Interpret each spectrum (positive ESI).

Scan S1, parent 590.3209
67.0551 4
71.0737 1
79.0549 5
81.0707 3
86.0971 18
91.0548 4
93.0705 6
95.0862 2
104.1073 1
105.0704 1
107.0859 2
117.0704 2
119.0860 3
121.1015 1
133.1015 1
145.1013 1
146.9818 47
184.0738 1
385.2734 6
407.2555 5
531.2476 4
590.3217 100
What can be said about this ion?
Tentatively the lipid LPC 22:6 (C30H50NO7P, [M+Na]+). Retention 595 s.
Annotated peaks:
- 67.0551 = C5H7+
- 79.0549 = C6H7+
- 81.0707 = C6H9+
- 86.0971 = C5H12N+
- 91.0548 = C7H7+
- 93.0705 = C7H9+
- 95.0862 = C7H11+
- 107.0859 = C8H11+
- 117.0704 = C9H9+
- 119.0860 = C9H11+
- 146.9818 = C2H5NaO4P+
- 407.2555 = C18H41NaO6P+ loss of C12H9NO
- 590.3217 = precursor

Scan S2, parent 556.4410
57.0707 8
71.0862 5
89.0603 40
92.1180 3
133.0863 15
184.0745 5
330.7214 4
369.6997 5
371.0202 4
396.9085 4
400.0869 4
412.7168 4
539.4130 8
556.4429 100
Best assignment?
Tentatively Octaethylene glycol monododecyl ether, CCCCCCCCCCCCOCCOCCOCCOCCOCCOCCOCCOCCO or a related isomer (C28H58O9, [M+NH4]+). Retention 580 s.
Chance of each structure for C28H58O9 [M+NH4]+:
- Octaethylene glycol monododecyl ether, CCCCCCCCCCCCOCCOCCOCCOCCOCCOCCOCCOCCO, p=0.59
- CC(C)CC(C)CC(CC(C)C)OCCOCCOCCOCCOCCOCCOCCOCCO, p=0.03
- other, p=0.38
Annotated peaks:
- 57.0707 = C4H9+
- 71.0862 = C5H11+
- 89.0603 = C4H9O2+
- 133.0863 = C6H13O3+
- 556.4429 = precursor

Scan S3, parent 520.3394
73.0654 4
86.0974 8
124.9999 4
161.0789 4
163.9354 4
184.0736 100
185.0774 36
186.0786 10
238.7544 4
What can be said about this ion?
Probably LPC 18:2, C26H50NO7P, as [M+H]+. Retention 596 s.
Annotated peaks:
- 73.0654 = C4H9O+
- 86.0974 = C5H12N+
- 124.9999 = C2H6O4P+

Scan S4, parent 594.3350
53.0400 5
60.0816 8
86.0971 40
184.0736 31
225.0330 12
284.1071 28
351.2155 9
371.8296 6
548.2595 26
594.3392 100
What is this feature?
By mass alone: 86.0971 C5H12N+, 60.0816 C3H10N+. Retention 596 s.

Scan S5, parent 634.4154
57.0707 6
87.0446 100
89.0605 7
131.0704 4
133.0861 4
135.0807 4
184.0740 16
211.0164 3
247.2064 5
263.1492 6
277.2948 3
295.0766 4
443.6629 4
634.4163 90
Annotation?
Ranked ion formulas (unconfirmed): C32H60NO11+, score 0.75. If C32H60NO11+: fragments: 263.1492 C12H23O6+, 247.2064 C17H27O+, 133.0861 C6H13O3+, 131.0704 C6H11O3+, 89.0605 C4H9O2+, 87.0446 C4H7O2+, 57.0707 C4H9+. Retention 577 s.

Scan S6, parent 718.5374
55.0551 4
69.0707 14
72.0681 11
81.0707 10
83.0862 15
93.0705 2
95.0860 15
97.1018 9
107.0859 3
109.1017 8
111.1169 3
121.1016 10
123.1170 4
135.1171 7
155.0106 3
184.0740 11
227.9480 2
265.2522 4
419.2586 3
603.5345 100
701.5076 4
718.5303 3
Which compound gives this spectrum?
The ion is C39H77NO8P+. Retention 569 s.

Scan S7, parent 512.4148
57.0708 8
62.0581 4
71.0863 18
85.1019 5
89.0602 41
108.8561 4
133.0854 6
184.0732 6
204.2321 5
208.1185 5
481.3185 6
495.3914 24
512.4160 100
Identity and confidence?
Tentatively Dodecylheptaglycol, CCCCCCCCCCCCOCCOCCOCCOCCOCCOCCOCCO or a related isomer (C26H54O8, [M+NH4]+). Class: Organooxygen compounds. Retention 583 s.
Chance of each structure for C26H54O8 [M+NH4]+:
- Dodecylheptaglycol, CCCCCCCCCCCCOCCOCCOCCOCCOCCOCCOCCO, p=0.60
- other, p=0.40
Annotated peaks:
- 57.0708 = C4H9+
- 71.0863 = C5H11+
- 85.1019 = C6H13+
- 89.0602 = C4H9O2+
- 208.1185 = C8H18NO5+
- 495.3914 = C26H55O8+ loss of NH3
- 512.4160 = precursor

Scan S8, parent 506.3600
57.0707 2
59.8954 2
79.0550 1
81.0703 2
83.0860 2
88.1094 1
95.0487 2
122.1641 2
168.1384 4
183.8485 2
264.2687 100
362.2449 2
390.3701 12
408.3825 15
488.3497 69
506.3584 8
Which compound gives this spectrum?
Probably CerP 26:1;O2, C26H52NO6P, as [M+H]+. Retention 596 s.
Annotated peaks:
- 264.2687 = C18H34N+
- 506.3584 = precursor

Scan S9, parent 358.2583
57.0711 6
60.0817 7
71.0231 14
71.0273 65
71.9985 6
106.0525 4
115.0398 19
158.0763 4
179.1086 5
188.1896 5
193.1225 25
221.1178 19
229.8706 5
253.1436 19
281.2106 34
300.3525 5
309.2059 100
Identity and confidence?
By mass alone: 115.0398 C5H7O3+, 60.0817 C3H10N+. Retention 593 s.

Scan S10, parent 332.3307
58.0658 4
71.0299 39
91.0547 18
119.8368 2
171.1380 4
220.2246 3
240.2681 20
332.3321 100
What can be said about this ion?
The ion is C23H42N+. Retention 585 s.

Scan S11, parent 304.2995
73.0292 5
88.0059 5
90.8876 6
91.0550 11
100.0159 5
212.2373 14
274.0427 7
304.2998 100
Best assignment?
Tentatively Benzododecinium, CCCCCCCCCCCC[N+](C)(C)Cc1ccccc1 or a related isomer (C21H38N, [M]+). Retention 582 s.

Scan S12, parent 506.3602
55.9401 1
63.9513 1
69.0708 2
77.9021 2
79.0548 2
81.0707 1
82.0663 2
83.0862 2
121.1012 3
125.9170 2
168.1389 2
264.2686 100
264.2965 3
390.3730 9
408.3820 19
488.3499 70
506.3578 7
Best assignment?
Probably CerP 26:1;O2, C26H52NO6P, as [M+H]+. Retention 586 s.
Annotated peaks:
- 264.2686 = C18H34N+
- 488.3499 = C26H51NO5P+ loss of H2O
- 506.3578 = precursor

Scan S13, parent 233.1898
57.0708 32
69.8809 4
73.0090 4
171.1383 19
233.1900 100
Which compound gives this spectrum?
Tentative composition C16H25O+. Retention 584 s.
Annotated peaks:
- 57.0708 = C4H9+ loss of C12H16O
- 233.1900 = precursor

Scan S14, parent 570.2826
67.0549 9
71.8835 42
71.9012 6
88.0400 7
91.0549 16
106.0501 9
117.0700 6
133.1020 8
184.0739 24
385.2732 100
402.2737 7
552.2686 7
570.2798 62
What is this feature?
By mass alone: 133.1020 C10H13+, 117.0700 C9H9+, 106.0501 C3H8NO3+, 91.0549 C7H7+, 88.0400 C3H6NO2+, 67.0549 C5H7+. Commonly read as 91.0549 (benzyl or tropylium), though other structures fit. Retention 578 s.

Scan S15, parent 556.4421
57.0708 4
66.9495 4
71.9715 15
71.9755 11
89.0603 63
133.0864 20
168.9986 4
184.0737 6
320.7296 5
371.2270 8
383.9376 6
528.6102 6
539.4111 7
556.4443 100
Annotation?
Tentatively Octaethylene glycol monododecyl ether, CCCCCCCCCCCCOCCOCCOCCOCCOCCOCCOCCOCCO or a related isomer (C28H58O9, [M+NH4]+). Class: Organooxygen compounds. Retention 591 s.
Chance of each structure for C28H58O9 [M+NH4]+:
- Octaethylene glycol monododecyl ether, CCCCCCCCCCCCOCCOCCOCCOCCOCCOCCOCCOCCO, p=0.53
- other, p=0.47
Annotated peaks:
- 57.0708 = C4H9+
- 89.0603 = C4H9O2+
- 133.0864 = C6H13O3+
- 168.9986 = C3H5O8+
- 556.4443 = precursor

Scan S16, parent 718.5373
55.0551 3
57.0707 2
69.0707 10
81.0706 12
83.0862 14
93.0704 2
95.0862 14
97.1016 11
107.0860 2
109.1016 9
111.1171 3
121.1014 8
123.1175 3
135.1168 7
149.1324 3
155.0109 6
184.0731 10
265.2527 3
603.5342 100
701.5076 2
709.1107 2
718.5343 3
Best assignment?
The ion is C39H77NO8P+. Retention 580 s.

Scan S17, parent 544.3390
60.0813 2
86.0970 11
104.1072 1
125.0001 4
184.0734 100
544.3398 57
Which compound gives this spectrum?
Tentatively the lipid LPC 20:4 (C28H50NO7P, [M+H]+). Retention 589 s.
Annotated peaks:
- 86.0970 = C5H12N+
- 544.3398 = precursor

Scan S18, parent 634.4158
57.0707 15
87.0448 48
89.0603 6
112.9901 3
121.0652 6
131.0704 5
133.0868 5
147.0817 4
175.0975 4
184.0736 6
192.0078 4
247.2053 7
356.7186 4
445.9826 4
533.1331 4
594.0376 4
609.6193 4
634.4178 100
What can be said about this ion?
By mass alone: 133.0868 C6H13O3+, 121.0652 C8H9O+, 89.0603 C4H9O2+, 87.0448 C4H7O2+, 57.0707 C4H9+. Retention 566 s.

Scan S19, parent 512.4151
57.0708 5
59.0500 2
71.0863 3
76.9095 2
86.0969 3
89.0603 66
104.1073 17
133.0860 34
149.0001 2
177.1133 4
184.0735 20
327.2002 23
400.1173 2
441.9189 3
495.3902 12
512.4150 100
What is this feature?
Neutral losses: NH3 to 495.3902. By mass alone: 104.1073 C5H14NO+, 89.0603 C4H9O2+, 86.0969 C5H12N+, 57.0708 C4H9+. Commonly read as 104.1073 (choline), 89.0603 (polyethylene glycol unit), though other structures fit. Retention 595 s.

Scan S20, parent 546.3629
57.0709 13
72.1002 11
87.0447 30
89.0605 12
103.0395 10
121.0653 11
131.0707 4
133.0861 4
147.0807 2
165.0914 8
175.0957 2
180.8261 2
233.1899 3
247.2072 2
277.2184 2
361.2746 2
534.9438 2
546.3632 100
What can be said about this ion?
Ion C28H52NO9+, likely [M+NH4]+ of C28H48O9; structure open. Retention 570 s.
Chance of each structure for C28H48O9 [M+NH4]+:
- CC(C)(C)CC(C)(C)c1ccc(OCCOCCOCCOCCOCCOCCOCC(=O)O)cc1 (in silico), p=0.18
- CCCCCCCCc1ccc(OCCOCCOCCOCCOCCOCCOCC(=O)O)cc1, p=0.11
- other, p=0.71
Annotated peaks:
- 57.0709 = C4H9+
- 87.0447 = C4H7O2+
- 89.0605 = C4H9O2+
- 103.0395 = C4H7O3+
- 121.0653 = C8H9O+
- 131.0707 = C6H11O3+
- 133.0861 = C6H13O3+
- 147.0807 = C10H11O+
- 165.0914 = C10H13O2+
- 247.2072 = C17H27O+
- 277.2184 = C18H29O2+
- 546.3632 = precursor

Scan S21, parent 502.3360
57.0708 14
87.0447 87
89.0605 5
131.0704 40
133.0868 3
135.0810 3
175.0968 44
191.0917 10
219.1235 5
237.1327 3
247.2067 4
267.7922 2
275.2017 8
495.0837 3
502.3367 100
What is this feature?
Ranked ion formulas (unconfirmed): C26H48NO8+, score 0.33. By mass alone: 89.0605 C4H9O2+, 87.0447 C4H7O2+. Retention 589 s.

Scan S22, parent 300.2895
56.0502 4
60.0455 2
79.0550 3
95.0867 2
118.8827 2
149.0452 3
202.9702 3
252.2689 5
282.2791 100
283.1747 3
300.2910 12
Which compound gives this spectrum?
Tentatively the lipid SPB 18:1;O2 (C18H37NO2, [M+H]+). Retention 585 s.
Annotated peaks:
- 252.2689 = C17H34N+ loss of CH4O2
- 282.2791 = C18H36NO+ loss of H2O
- 300.2910 = precursor

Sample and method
Sample origin: Mus musculus
Mass spectrometer: Q Exactive
Material: whole brain
Genotype: wild type
Extract: chloroform lipid extract, 3x diluted
Method: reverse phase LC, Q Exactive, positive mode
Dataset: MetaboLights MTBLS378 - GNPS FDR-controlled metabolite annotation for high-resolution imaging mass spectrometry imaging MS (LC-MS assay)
